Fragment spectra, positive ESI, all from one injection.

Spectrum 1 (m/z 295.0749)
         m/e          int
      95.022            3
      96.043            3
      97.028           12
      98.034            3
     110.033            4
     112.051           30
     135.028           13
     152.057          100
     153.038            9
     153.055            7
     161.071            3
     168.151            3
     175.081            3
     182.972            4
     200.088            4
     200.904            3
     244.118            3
Low-mass fragments fit 153.055 C8H9O3+, 97.028 C5H5O2+. Eluted at 1.8 min.

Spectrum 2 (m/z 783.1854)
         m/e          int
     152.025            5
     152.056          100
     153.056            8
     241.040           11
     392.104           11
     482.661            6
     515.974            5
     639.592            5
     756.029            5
Tentative composition C24H37N10O16P2+. This ion alone may not settle the call. (p = 0.54). Eluted at 2.1 min.

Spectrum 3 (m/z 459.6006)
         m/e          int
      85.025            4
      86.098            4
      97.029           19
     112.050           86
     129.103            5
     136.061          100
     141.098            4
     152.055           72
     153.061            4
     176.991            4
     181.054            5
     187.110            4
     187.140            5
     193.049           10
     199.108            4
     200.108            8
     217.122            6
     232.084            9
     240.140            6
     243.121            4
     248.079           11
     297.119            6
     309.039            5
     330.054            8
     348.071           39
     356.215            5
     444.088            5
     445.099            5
Low-mass fragments fit 136.061 C5H6N5+, 112.050 C4H6N3O+, 97.029 C5H5O2+. Commonly read as 136.061 (protonated adenine), though other structures fit. Eluted at 2.4 min.

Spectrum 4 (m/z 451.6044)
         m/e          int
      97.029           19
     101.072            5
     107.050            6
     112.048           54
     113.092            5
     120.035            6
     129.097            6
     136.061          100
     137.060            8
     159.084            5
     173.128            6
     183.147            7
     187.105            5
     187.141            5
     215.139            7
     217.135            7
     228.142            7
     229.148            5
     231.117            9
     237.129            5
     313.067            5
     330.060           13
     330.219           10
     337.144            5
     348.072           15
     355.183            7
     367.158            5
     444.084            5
Low-mass fragments fit 173.128 C8H17N2O2+, 137.060 C8H9O2+, 136.061 C5H6N5+, 107.050 C7H7O+. Commonly read as 136.061 (protonated adenine), though other structures fit. Eluted at 2.4 min.

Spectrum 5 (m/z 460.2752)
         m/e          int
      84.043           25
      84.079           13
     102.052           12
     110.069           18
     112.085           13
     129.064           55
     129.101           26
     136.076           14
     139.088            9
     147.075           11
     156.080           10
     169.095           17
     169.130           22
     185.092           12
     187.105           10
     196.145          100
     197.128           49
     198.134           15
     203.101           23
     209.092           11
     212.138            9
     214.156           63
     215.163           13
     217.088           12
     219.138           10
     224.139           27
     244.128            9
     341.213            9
C20H38N5O7+; most likely C20H37N5O7 as [M+H]+. No structure assigned. This scan alone may not settle the call. (p = 0.92). Eluted at 2.8 min.
Assigned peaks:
- 84.043 = C4H6NO+
- 129.101 = C6H13N2O+
- 136.076 = C8H10NO+
- 156.080 = C11H10N+
- 169.095 = C6H11N5O+•
- 185.092 = C8H13N2O3+
- 197.128 = C10H17N2O2+
- 209.092 = C10H13N2O3+
- 217.088 = C16H11N+•
- 219.138 = C14H19O2+
- 224.139 = C11H18N3O2+
- 244.128 = C10H18N3O4+

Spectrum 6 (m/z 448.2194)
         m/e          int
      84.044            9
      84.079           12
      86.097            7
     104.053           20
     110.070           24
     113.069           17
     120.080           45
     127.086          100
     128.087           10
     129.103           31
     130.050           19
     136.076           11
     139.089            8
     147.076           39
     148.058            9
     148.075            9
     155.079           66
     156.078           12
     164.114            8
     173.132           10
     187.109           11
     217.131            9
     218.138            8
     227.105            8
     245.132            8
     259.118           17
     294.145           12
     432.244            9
Low-mass fragments fit 173.132 C13H17+, 147.076 C5H11N2O3+, 136.076 C8H10NO+, 130.050 C5H8NO3+, 120.080 C8H10N+, 110.070 C5H8N3+, 84.044 C4H6NO+. Commonly read as 120.080 (phenylalanine immonium), 110.070 (histidine immonium), though other structures fit. Eluted at 2.9 min.

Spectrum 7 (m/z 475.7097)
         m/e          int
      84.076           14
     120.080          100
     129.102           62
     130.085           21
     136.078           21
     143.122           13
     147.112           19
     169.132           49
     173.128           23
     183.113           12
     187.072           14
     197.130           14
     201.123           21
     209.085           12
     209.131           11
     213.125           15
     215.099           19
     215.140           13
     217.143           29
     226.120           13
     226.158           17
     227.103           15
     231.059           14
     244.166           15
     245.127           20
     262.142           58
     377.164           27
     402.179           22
Low-mass fragments fit 147.112 C6H15N2O2+, 129.102 C6H13N2O+, 120.080 C8H10N+. Commonly read as 120.080 (phenylalanine immonium), though other structures fit. Eluted at 2.9 min.

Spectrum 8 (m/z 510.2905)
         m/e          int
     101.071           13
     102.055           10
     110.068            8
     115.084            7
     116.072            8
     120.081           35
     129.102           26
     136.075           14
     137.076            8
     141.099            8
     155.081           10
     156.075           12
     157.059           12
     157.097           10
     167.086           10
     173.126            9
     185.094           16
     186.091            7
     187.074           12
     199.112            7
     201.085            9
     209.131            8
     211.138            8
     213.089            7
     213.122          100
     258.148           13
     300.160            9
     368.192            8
Low-mass fragments fit 157.097 C7H13N2O2+, 155.081 C7H11N2O2+, 129.102 C6H13N2O+, 120.081 C8H10N+, 102.055 C4H8NO2+, 101.071 C4H9N2O+. Commonly read as 120.081 (phenylalanine immonium), though other structures fit. Eluted at 3.1 min.

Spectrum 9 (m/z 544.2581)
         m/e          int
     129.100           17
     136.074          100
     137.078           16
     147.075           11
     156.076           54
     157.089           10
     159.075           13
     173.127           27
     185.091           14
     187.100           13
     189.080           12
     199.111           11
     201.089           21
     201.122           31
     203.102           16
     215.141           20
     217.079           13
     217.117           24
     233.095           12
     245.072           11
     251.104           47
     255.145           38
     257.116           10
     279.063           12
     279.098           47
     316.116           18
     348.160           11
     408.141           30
Low-mass fragments fit 159.075 C6H11N2O3+, 156.076 C6H10N3O2+. Eluted at 3.1 min.

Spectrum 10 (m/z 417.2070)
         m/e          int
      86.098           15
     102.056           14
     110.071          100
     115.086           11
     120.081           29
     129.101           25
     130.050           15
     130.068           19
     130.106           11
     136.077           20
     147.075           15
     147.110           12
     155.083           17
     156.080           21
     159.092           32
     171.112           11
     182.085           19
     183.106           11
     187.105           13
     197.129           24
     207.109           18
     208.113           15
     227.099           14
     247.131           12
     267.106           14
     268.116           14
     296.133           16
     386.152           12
Low-mass fragments fit 156.080 C11H10N+, 130.050 C5H8NO3+, 120.081 C8H10N+, 115.086 C5H11N2O+, 110.071 C5H8N3+. Commonly read as 120.081 (phenylalanine immonium), 110.071 (histidine immonium), though other structures fit. Eluted at 3.2 min.

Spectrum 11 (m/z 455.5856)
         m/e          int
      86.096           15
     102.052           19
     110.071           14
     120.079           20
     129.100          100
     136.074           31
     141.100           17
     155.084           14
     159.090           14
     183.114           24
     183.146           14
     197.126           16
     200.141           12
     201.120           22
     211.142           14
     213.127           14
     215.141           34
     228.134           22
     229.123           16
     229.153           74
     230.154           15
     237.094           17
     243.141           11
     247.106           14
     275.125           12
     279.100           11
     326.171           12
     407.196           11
Low-mass fragments fit 155.084 C12H11+, 86.096 C5H12N+. Eluted at 3.3 min.

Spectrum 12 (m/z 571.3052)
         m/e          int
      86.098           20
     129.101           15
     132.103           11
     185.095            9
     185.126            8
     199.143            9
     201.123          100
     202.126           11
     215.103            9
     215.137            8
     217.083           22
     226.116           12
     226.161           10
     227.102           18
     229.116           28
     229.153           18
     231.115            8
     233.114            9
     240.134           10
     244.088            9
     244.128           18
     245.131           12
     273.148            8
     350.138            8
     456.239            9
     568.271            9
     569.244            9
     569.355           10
No confident match or formula. Eluted at 3.4 min.

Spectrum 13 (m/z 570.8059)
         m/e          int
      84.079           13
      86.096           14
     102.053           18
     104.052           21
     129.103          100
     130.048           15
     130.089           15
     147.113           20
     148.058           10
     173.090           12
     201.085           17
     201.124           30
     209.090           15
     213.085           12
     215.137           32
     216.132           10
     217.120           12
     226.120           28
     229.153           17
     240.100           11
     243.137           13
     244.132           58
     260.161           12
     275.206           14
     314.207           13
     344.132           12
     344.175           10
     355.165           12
Low-mass fragments fit 86.096 C5H12N+. Eluted at 3.4 min.

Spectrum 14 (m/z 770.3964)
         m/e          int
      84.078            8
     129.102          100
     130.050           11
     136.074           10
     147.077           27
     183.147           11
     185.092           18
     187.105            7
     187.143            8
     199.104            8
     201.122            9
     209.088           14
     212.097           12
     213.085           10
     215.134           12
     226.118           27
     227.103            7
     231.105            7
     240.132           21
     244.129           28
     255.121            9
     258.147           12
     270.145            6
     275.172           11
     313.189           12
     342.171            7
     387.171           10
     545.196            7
Low-mass fragments fit 130.050 C5H8NO3+. Eluted at 3.5 min.

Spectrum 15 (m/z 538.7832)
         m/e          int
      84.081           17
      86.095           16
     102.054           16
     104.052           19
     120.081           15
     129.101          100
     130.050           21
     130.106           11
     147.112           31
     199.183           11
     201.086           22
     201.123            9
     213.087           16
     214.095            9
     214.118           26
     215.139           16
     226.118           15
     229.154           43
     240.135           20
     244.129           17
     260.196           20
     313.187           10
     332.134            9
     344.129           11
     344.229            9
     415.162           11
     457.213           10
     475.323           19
Low-mass fragments fit 147.112 C6H15N2O2+, 130.050 C5H8NO3+, 120.081 C8H10N+, 102.054 C4H8NO2+, 84.081 C5H10N+. Commonly read as 120.081 (phenylalanine immonium), 84.081 (lysine or pipecolate immonium), though other structures fit. Eluted at 3.5 min.

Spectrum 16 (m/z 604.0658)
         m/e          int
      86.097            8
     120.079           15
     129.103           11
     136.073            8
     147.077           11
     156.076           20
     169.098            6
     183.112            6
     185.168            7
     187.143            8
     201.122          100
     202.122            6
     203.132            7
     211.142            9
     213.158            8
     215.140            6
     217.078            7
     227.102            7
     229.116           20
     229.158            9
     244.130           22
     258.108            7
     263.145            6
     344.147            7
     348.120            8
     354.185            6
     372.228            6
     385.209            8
Low-mass fragments fit 156.076 C6H10N3O2+, 129.103 C6H13N2O+. Eluted at 3.5 min.

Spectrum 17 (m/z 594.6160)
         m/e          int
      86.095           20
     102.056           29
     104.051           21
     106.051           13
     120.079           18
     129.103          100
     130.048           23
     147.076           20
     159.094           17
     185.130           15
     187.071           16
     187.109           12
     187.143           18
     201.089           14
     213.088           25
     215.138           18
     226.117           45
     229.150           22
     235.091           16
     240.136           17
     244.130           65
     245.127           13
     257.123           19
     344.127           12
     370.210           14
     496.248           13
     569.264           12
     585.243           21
Low-mass fragments fit 147.076 C5H11N2O3+, 129.103 C6H13N2O+. Eluted at 3.6 min.

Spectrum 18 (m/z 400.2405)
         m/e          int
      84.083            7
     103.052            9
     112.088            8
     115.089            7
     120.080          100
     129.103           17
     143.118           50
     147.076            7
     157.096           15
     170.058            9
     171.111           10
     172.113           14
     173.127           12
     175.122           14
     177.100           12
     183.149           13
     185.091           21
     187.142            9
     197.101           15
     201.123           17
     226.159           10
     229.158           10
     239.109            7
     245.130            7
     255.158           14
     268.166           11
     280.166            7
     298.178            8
Low-mass fragments fit 147.076 C5H11N2O3+, 143.118 C7H15N2O+, 129.103 C6H13N2O+, 120.080 C8H10N+. Commonly read as 120.080 (phenylalanine immonium), though other structures fit. Eluted at 3.6 min.

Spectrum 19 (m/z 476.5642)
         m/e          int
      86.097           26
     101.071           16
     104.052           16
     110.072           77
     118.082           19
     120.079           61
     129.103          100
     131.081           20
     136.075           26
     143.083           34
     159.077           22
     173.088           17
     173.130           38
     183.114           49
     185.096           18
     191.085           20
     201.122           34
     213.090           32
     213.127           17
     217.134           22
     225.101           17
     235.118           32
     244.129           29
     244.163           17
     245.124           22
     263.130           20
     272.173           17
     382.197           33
Low-mass fragments fit 136.075 C8H10NO+, 131.081 C5H11N2O2+, 129.103 C6H13N2O+, 101.071 C4H9N2O+, 86.097 C5H12N+. Commonly read as 136.075 (tyrosine immonium), 86.097 (leucine or isoleucine immonium), though other structures fit. Eluted at 3.7 min.

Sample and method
Source: Mus musculus
MS platform: maXis
Sample: health: healthy; treatment: gavage of phenylalanocholic, leucocholic and tyrosocholic acid mix; material: stomach; method: C18 reverse phase, ESI positive, maXis Impact HD; background: antibiotic treated (ampicillin, vancomycin, neomycin, metronidazole); extract: methanol-water (7:3)
Project: Antibiotic Mice All Tissue
Keywords: Antibiotics, Bile Acids, Mice tissue
Repository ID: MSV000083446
